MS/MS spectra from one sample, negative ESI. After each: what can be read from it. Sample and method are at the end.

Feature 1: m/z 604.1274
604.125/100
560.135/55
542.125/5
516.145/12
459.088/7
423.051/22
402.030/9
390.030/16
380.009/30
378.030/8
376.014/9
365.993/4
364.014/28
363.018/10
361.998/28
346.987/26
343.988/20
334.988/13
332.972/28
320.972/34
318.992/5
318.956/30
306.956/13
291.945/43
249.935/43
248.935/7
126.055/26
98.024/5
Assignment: Losses from the precursor: CO2 to 560.135. Small ions: 126.055 C6H8NO2-, 98.024 C4H4NO2-. Retention time: 9.2 min. Energy setting: 35.

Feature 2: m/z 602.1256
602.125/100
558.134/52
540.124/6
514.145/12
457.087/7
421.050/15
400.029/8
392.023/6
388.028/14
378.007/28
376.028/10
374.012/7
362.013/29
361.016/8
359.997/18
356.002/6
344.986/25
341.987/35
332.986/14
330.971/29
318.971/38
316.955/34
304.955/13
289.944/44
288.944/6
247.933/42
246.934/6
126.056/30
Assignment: Losses from the precursor: CO2 to 558.134. Small ions: 126.056 C6H8NO2-. Retention time: 9.2 min. Energy setting: 35.

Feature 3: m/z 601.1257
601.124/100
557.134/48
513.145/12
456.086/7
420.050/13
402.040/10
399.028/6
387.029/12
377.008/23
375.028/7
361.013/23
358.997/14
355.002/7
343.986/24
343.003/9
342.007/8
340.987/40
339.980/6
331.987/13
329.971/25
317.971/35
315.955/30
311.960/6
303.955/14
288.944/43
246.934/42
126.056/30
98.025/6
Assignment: Losses from the precursor: CO2 to 557.134. Small ions: 126.056 C6H8NO2-, 98.025 C4H4NO2-. Retention time: 9.2 min. Energy setting: 35.

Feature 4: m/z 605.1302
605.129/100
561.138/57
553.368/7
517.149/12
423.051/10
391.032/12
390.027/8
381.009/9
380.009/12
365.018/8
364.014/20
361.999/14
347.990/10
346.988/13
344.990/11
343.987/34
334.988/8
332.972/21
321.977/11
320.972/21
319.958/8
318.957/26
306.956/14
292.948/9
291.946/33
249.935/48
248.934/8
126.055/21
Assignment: Losses from the precursor: CO2 to 561.138. Small ions: 126.055 C6H8NO2-. Retention time: 9.3 min. Energy setting: 35.

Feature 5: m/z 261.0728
199.073/4
183.085/3
173.965/5
146.045/24 "C5H8NO4- loss of C4H5NO3"
145.061/16 "C5H9N2O3- loss of C4H4O4"
132.030/9 "C4H6NO4- loss of C5H7NO3"
128.035/41 "C5H6NO3- loss of C4H7NO4"
127.051/14 "C5H7N2O2- loss of C4H6O5"
122.111/3
118.941/100
115.003/10 "C4H3O4- loss of C5H10N2O3"
114.854/4
113.035/71 "C4H5N2O2- loss of C5H8O5"
104.073/4
102.056/38 "C4H8NO2- loss of C5H5NO5"
101.071/13 "C4H9N2O- loss of C5H4O6"
96.969/30
96.960/22
96.009/15 "C4H2NO2- loss of C5H11NO5"
88.040/22 "C3H6NO2- loss of C6H7NO5"
78.959/49
71.013/17 "C3H3O2- loss of C6H10N2O5"
64.952/10
62.076/3
59.013/18 "C2H3O2-"
Assignment: Best ion formula, uncertain: C9H13N2O7-. Likely class: Carboxylic acids and derivatives. Retention time: 9.4 min. Energy setting: 35.
Ranked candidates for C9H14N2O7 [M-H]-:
  Asp-Glu, NC(CC(=O)O)C(=O)NC(CCC(=O)O)C(=O)O (0.15)
  NC(CCC(=O)O)C(=O)NC(CC(=O)O)C(=O)O (0.12)
  Glutamylaspartate, NC(CCC(=O)NC(CC(=O)O)C(=O)O)C(=O)O (0.11)
  beta-Asp-Glu, NC(CC(=O)NC(CCC(=O)O)C(=O)O)C(=O)O (0.04)
  other (0.58)

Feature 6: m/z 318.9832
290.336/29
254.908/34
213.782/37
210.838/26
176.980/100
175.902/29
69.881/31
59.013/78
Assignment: Likely inorganic or metal-containing ion. Retention time: 9.8 min. Energy setting: 35.

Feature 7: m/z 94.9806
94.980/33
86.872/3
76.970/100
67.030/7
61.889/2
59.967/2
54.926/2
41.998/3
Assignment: Likely inorganic or metal-containing ion. Retention time: 13.4 min. Energy setting: 35.

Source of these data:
Sample origin: Homo sapiens
Mass spectrometer: Thermo Orbitrap Fusion Lumos Tribrid
Run details: method: HILIC negative; time: day 28 after CAR T infusion; treatment: CD19 CAR T cell therapy; clinical group: leukemia, long-term responder to CD19 CAR T therapy; material: bone marrow serum; sample source: Bone marrow serum
Study: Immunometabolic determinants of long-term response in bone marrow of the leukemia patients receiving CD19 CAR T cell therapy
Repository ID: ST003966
